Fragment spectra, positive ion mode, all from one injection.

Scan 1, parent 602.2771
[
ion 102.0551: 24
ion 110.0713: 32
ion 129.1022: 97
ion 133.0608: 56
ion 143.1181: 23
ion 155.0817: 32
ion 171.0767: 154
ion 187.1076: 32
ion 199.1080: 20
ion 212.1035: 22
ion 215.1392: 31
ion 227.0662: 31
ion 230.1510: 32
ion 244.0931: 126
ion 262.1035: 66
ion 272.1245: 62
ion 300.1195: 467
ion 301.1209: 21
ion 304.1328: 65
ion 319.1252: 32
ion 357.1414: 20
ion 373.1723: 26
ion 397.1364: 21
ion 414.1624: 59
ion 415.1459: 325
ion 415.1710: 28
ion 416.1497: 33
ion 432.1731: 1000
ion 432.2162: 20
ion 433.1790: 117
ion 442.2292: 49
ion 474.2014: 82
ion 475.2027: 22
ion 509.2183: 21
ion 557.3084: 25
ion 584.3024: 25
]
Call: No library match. No confident formula. Fragments with one fitting formula: 171.0767 C7H11N2O3+. Observed at 0.9 min.

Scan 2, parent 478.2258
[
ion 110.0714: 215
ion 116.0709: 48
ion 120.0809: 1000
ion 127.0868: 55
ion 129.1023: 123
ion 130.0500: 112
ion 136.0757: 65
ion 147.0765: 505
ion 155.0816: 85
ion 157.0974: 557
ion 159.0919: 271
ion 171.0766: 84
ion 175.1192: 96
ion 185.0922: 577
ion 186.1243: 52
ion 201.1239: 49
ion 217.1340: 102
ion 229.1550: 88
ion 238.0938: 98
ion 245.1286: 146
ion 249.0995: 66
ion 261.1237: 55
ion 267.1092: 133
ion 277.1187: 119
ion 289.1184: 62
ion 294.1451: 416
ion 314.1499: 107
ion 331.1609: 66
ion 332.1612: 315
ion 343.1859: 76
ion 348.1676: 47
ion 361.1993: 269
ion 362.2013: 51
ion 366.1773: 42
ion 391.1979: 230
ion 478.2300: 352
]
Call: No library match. No confident formula. Fragments with one fitting formula: 159.0919 C10H11N2+, 157.0974 C7H13N2O2+, 147.0765 C5H11N2O3+, 130.0500 C5H8NO3+, 110.0714 C5H8N3+. Commonly read as 159.0919 (tryptophan immonium), 110.0714 (histidine immonium), though other structures fit. Observed at 1.7 min.

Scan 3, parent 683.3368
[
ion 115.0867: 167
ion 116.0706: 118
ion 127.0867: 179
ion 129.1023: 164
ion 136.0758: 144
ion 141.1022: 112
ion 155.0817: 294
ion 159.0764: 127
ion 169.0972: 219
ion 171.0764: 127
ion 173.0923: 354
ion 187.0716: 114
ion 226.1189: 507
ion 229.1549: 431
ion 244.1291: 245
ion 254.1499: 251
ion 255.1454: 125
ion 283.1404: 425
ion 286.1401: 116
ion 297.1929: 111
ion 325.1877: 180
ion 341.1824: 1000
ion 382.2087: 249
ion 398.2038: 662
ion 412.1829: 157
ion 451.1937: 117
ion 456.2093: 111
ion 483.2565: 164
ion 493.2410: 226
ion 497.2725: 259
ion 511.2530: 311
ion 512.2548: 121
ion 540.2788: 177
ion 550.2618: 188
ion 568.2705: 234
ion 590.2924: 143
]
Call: Fragment formulas: 283.1404 C12H19N4O4+, 229.1549 C11H21N2O3+, 226.1189 C10H16N3O3+, 173.0923 C7H13N2O3+. Likely formula C29H46N8O11 ([M+H]+, ion C29H47N8O11+). (p = 0.89). Observed at 1.8 min.

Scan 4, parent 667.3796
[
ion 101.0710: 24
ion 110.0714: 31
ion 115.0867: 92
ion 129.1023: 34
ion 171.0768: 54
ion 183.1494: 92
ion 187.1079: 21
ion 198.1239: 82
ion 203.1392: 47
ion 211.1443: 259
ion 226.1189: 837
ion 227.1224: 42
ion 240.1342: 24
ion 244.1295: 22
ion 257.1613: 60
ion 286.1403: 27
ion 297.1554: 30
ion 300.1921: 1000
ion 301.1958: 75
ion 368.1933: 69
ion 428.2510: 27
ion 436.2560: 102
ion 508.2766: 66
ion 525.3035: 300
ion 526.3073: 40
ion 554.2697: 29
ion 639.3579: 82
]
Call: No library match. No confident formula. Fragments with one fitting formula: 171.0768 C7H11N2O3+, 115.0867 C5H11N2O+. Observed at 2.0 min.

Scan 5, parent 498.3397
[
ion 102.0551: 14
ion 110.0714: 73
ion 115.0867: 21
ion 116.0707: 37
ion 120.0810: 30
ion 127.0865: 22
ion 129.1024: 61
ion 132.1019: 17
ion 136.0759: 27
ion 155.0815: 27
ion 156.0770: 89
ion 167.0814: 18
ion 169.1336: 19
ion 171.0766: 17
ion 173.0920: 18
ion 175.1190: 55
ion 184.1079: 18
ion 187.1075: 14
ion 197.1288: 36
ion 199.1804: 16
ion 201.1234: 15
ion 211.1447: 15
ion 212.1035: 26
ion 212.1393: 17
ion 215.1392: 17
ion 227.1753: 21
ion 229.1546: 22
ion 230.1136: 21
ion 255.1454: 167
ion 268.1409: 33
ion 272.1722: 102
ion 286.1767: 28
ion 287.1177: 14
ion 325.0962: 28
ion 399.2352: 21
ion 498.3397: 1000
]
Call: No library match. No confident formula. Fragments with one fitting formula: 156.0770 C6H10N3O2+, 155.0815 C7H11N2O2+, 136.0759 C8H10NO+, 116.0707 C5H10NO2+, 110.0714 C5H8N3+. Commonly read as 136.0759 (tyrosine immonium), 110.0714 (histidine immonium), though other structures fit. Observed at 2.2 min.

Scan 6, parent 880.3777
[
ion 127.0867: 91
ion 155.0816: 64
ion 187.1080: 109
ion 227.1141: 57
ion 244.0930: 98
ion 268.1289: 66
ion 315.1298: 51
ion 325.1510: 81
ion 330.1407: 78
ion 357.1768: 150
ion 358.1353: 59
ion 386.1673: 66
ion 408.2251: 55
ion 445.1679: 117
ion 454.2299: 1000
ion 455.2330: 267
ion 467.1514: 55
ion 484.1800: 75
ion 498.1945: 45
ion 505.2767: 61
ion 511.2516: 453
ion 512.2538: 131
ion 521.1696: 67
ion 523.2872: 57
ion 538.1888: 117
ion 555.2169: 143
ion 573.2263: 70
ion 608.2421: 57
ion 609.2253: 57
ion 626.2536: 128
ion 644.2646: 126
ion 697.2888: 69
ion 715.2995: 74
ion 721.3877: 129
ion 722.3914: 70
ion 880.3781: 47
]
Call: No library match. No confident formula. Fragments with one fitting formula: 155.0816 C7H11N2O2+, 127.0867 C6H11N2O+. Observed at 2.2 min.

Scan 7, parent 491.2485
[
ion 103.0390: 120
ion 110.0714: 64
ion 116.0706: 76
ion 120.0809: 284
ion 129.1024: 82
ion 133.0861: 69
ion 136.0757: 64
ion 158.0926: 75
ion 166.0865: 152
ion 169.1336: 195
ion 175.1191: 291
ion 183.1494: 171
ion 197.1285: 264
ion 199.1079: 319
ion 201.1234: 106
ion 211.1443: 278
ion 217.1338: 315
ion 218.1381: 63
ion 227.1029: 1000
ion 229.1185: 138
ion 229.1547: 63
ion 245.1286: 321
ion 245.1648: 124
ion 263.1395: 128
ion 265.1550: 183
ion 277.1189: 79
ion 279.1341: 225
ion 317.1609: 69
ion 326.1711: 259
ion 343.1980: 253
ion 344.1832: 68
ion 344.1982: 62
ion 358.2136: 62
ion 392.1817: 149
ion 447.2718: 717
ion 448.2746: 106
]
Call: Assigned ions: 245.1286 C14H17N2O2+, 227.1029 C10H15N2O4+. Likely formula C24H34N4O7 ([M+H]+, ion C24H35N4O7+). (p = 0.76). Observed at 2.7 min.

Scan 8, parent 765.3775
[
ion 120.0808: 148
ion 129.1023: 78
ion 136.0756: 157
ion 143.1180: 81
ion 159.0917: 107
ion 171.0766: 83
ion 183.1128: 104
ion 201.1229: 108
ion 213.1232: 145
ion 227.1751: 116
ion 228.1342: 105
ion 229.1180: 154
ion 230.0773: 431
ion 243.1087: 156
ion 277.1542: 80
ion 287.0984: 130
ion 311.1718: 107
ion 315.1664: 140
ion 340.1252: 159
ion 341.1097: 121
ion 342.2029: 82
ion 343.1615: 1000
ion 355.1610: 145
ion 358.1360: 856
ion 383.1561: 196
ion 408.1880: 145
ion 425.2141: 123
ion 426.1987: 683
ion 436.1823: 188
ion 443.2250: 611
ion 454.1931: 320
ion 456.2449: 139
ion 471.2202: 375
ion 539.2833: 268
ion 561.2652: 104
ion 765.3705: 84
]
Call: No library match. No confident formula. Fragments with one fitting formula: 171.0766 C7H11N2O3+, 159.0917 C10H11N2+, 143.1180 C7H15N2O+, 136.0756 C8H10NO+. Commonly read as 136.0756 (tyrosine immonium), though other structures fit. Observed at 2.8 min.

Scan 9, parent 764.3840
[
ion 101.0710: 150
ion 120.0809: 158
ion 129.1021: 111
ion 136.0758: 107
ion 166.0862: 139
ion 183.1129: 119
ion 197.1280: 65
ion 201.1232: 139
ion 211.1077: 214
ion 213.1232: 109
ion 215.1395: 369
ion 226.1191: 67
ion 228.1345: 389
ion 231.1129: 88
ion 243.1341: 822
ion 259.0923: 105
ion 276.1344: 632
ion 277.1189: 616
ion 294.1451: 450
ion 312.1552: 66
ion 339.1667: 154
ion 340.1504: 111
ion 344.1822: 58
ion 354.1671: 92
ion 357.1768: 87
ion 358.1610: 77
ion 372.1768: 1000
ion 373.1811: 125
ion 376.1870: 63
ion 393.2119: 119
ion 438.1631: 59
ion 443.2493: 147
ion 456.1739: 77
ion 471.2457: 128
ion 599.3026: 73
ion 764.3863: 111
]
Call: Fragments: 276.1344 C14H18N3O3+, 243.1341 C11H19N2O4+. Best ion formula, uncertain: C35H54N7O12+. (p = 0.62). Observed at 3.1 min.

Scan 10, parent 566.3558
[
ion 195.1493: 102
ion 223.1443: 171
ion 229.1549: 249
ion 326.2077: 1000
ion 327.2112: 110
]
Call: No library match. No confident formula. Observed at 3.7 min.

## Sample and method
Species: Pseudomonas sp. GM80
Mass spectrometer: Q Exactive
This injection: strain: Pseudomonas sp. GM80; medium: R2A; method: C18 reverse phase, positive mode, Q Exactive; extract: methanol-water (1:1); material: culture supernatant
Project: Populus trees 153 microbial isolates
